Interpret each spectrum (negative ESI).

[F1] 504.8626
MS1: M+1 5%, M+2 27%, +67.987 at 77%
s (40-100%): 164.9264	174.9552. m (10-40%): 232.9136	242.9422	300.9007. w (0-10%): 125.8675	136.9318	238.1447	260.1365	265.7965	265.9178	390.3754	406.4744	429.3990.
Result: Likely inorganic or metal-containing ion. Confidence 0.80. tR 14.5 min. CE 35.

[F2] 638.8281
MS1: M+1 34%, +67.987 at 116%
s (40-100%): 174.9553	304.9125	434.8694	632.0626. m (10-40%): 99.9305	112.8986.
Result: Likely inorganic or metal-containing ion. Confidence 0.80. tR 14.5 min. CE 35.

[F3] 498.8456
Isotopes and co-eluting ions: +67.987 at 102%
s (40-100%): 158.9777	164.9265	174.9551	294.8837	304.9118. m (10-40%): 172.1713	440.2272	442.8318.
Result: Likely inorganic or metal-containing ion. Confidence 0.80. tR 14.5 min. CE 35.

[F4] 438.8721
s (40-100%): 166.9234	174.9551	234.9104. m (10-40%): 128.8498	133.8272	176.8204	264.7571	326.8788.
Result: Likely inorganic or metal-containing ion. This scan alone may not settle the call. Confidence 0.77. The spectrum may be mixed. tR 14.5 min. CE 35.

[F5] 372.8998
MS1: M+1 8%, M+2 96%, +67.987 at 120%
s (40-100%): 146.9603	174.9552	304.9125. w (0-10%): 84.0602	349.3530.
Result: Likely inorganic or metal-containing ion. Confidence 0.80. tR 14.6 min. CE 35.

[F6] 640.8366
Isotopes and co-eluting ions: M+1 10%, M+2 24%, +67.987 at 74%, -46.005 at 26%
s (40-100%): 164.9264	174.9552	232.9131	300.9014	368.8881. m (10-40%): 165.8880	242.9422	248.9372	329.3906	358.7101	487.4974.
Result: Likely inorganic or metal-containing ion. Confidence 0.80. tR 14.6 min. CE 35.

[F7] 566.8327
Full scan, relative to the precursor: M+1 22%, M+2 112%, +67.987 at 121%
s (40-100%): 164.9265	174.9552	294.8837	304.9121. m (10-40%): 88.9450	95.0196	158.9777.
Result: Likely inorganic or metal-containing ion. Confidence 0.80. tR 14.6 min. CE 35.

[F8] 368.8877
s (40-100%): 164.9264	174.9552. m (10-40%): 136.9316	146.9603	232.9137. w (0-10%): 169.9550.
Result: Likely inorganic or metal-containing ion. Confidence 0.80. The spectrum may be mixed. tR 14.6 min. CE 35.

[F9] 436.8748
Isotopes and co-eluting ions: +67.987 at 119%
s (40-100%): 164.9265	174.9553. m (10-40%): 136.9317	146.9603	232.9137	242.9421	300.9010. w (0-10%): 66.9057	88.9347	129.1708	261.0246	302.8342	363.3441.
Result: Likely inorganic or metal-containing ion. Confidence 0.80. tR 14.6 min. CE 35.

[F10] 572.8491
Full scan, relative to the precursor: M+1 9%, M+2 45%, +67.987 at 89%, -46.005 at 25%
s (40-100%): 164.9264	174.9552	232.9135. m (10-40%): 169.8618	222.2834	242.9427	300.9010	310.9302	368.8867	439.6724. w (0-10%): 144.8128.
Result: Likely inorganic or metal-containing ion. Confidence 0.80. tR 14.6 min. CE 35.

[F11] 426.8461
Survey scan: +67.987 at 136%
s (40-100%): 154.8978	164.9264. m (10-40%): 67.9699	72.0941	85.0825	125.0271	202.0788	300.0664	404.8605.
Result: Likely inorganic or metal-containing ion. This scan alone may not settle the call. Confidence 0.78. tR 14.6 min. CE 35.

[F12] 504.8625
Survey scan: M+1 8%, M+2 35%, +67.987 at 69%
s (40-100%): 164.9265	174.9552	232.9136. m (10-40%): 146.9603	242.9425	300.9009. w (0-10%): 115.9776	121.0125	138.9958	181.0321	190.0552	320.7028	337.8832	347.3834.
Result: Likely inorganic or metal-containing ion. Confidence 0.80. tR 14.6 min. CE 35.

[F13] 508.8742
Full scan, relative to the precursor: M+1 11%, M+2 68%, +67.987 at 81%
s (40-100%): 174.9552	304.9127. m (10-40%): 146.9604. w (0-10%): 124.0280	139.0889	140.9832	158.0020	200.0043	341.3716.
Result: Likely inorganic or metal-containing ion. Confidence 0.80. tR 14.6 min. CE 35.

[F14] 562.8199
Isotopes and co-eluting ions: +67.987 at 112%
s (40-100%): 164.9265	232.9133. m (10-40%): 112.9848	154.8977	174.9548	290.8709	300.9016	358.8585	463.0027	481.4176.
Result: Likely inorganic or metal-containing ion. Confidence 0.80. tR 14.6 min. CE 35.

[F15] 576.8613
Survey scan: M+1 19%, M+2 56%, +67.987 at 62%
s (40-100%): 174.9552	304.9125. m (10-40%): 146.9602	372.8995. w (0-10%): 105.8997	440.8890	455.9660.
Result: Likely inorganic or metal-containing ion. Confidence 0.80. tR 14.6 min. CE 35.

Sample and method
Species: Homo sapiens
MS platform: Obitrap ID-X Tribrid
Material: tibial bone
Clinical group: deceased body donor
Time: 790 days post-mortem
Method: HILIC, negative ESI, metabolomics
Decomposition stage: Skeletonised
Data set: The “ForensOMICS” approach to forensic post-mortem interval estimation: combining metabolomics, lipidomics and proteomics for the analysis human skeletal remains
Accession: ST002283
